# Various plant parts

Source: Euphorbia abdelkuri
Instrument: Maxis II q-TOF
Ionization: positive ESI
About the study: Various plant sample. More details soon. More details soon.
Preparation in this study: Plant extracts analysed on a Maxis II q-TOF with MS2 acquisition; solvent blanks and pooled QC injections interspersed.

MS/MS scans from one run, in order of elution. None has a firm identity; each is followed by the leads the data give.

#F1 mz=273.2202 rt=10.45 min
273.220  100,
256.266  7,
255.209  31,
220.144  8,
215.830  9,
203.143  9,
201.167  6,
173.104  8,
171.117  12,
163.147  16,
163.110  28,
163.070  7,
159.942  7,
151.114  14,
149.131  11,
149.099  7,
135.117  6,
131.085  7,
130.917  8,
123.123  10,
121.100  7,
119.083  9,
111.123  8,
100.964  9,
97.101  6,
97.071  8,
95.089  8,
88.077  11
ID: Composition C19H29O+; not identified further.

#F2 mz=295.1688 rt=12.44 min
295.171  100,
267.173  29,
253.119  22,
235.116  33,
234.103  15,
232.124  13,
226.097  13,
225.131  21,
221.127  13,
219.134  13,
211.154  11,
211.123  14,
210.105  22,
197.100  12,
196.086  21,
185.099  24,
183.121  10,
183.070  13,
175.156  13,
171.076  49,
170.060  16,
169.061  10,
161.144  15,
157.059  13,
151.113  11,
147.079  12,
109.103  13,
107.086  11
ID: Best ion formula, uncertain: C20H23O2+. A better scan would help confirm this. Some main peaks are unassigned, so the spectrum may be mixed.

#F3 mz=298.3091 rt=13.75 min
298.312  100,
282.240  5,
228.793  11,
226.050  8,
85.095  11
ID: Best ion formula, uncertain: C19H40NO+.
